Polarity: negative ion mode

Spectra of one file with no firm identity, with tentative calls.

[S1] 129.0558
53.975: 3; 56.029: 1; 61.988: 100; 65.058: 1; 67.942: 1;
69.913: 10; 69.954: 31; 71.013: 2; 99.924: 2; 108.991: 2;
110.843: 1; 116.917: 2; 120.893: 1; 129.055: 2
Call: Ion formula C6H9O3-; adduct and structure open. Some main peaks are unassigned, so the spectrum may be mixed.

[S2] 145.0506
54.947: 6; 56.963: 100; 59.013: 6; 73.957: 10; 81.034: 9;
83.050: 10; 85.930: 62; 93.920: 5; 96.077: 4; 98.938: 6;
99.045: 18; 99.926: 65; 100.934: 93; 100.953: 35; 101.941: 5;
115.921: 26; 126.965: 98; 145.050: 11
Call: Ion formula C6H9O4-; adduct and structure open. Some main peaks are unassigned, so the spectrum may be mixed.

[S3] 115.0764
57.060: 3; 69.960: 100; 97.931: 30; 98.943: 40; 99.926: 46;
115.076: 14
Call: Ion formula C6H11O2-; adduct and structure open. Some main peaks are unassigned, so the spectrum may be mixed.

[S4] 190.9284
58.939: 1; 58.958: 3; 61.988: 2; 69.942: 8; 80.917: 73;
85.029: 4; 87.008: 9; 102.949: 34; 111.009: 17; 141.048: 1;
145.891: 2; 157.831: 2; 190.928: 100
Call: Formula: undetermined. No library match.

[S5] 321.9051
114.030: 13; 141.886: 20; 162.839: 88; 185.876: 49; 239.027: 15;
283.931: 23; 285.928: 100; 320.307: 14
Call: Reads as inorganic or metal-containing ion.

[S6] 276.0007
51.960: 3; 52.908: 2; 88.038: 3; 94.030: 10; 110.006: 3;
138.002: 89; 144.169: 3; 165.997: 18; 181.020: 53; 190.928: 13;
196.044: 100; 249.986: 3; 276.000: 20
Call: [M-H]- of C9H11NO5S2; best candidate, uncertain: 3-(methylthio)acetaminophen sulfate, CSc1cc(NC(C)=O)ccc1OS(=O)(=O)O. Likely class: Organic sulfuric acids and derivatives.
Assigned peaks: 94.030: C5H4NO-; 138.002: C6H4NOS-; 165.997: C7H4NO2S-; 181.020: C8H7NO2S-•; 196.044: C9H10NO2S-; 276.000: C9H10NO5S2- precursor
Chance of each structure for C9H11NO5S2 [M-H]-: 65% 3-(methylthio)acetaminophen sulfate, CSc1cc(NC(C)=O)ccc1OS(=O)(=O)O; 35% not listed

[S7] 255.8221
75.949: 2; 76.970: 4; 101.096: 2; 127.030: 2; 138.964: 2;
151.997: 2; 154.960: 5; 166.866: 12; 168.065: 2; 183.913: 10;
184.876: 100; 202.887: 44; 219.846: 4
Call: Reads as inorganic or metal-containing ion.

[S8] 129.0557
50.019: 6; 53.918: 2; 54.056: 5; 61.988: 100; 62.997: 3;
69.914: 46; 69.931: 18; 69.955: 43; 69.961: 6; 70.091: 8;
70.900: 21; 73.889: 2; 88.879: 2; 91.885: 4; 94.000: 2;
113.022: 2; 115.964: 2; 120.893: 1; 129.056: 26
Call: Ion formula C6H9O3-; adduct and structure open. Some main peaks are unassigned, so the spectrum may be mixed.

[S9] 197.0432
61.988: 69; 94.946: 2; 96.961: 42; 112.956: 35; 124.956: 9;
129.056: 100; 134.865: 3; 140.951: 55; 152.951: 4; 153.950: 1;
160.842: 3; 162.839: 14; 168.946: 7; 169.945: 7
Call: Reads as inorganic or metal-containing ion.

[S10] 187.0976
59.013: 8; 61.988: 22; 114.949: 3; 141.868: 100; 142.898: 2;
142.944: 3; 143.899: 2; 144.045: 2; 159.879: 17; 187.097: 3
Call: Reads as inorganic or metal-containing ion.

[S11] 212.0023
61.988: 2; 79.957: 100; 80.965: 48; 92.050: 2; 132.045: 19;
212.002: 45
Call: [M-H]- of C8H7NO4S; best candidate, uncertain: Indoxyl sulfate, O=S(=O)(O)Oc1c[nH]c2ccccc12. Likely class: Organic sulfuric acids and derivatives.
Assigned peaks: 80.965: HO3S-; 132.045: C8H6NO-; 212.002: C8H6NO4S- precursor
Chance of each structure for C8H7NO4S [M-H]-: 64% Indoxyl sulfate, O=S(=O)(O)Oc1c[nH]c2ccccc12; 3% O=S(=O)(O)Oc1ccc2[nH]ccc2c1 (in silico); 33% not listed

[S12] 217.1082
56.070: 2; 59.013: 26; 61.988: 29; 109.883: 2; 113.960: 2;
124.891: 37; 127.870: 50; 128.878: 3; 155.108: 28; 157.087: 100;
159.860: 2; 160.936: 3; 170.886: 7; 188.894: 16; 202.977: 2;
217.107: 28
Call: Mass differences fit C2H4O2 to 157.087. Formula: undetermined. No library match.

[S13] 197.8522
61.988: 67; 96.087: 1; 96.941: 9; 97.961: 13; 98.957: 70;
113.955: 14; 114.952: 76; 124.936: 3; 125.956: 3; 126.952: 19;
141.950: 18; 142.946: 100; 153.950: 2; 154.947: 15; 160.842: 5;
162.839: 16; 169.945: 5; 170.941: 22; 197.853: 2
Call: Reads as inorganic or metal-containing ion.

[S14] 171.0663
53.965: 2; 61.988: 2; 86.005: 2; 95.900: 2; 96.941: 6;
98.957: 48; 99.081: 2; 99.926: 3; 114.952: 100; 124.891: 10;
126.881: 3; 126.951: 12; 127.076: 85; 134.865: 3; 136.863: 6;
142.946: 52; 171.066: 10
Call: C8H11O4-; most likely C8H12O4 as [M-H]-. No structure assigned. Some main peaks are unassigned, so the spectrum may be mixed.

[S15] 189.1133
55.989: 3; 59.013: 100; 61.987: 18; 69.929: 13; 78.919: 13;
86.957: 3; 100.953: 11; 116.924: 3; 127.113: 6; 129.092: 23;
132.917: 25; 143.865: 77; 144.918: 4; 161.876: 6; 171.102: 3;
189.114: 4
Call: Best ion formula, uncertain: C9H17O4-.

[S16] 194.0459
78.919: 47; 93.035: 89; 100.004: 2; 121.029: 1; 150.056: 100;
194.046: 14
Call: [M-H]- of C9H9NO4; best candidate, uncertain: Salicyluric acid, O=C(O)CNC(=O)c1ccccc1O.
Assigned peaks: 93.035: C6H5O-; 150.056: C8H8NO2-; 194.046: C9H8NO4- precursor
Chance of each structure for C9H9NO4 [M-H]-: 55% Salicyluric acid, O=C(O)CNC(=O)c1ccccc1O; 45% not listed

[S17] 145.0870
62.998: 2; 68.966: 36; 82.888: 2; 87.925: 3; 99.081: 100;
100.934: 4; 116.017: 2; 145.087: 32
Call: Mass differences fit CH2O2 to 99.081. Formula: undetermined. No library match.

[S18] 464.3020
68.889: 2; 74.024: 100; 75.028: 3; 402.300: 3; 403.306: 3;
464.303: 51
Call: Likely glycocholic acid, CC(CCC(=O)NCC(=O)O)C1CCC2C3C(O)CC4CC(O)CCC4(C)C3CC(O)C12C or a close isomer (C26H43NO6, [M-H]-). Likely class: Steroids and steroid derivatives.
Assigned peaks: 74.024: C2H4NO2-; 464.303: C26H42NO6- precursor
Chance of each structure for C26H43NO6 [M-H]-: 8% glycohyocholic acid, CC(CCC(=O)NCC(=O)O)C1CCC2C3C(O)C(O)C4CC(O)CCC4(C)C3CCC12C; 5% glycocholic acid, CC(CCC(=O)NCC(=O)O)C1CCC2C3C(O)CC4CC(O)CCC4(C)C3CC(O)C12C; 4% CC(CCC(=O)NCC(=O)O)C1CCC2C3CC(O)C4CC(O)CCC4(C)C3CC(O)C12C; 3% CC(CCC(=O)NCC(=O)O)C1CCC2C3(O)CCC4CC(O)CCC4(C)C3CC(O)C12C; 80% not listed

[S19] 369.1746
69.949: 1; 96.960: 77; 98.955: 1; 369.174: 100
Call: [M-H]- of C19H30O5S; best candidate, uncertain: epiandrosterone sulfate, CC12CCC3C(CCC4CC(OS(=O)(=O)O)CCC43C)C1CCC2=O. Likely class: Steroids and steroid derivatives.
Assigned peaks: 96.960: HO4S-; 369.174: C19H29O5S- precursor
Chance of each structure for C19H30O5S [M-H]-: 63% epiandrosterone sulfate, CC12CCC3C(CCC4CC(OS(=O)(=O)O)CCC43C)C1CCC2=O; 4% CC12CCCC1C1CC=C3CC(O)(OS(=O)(=O)O)CCC3(C)C1CC2; 3% CC12CCC(OS(=O)(=O)O)CC1=CCC1C2CCC2(C)C(O)CCC12; 30% not listed
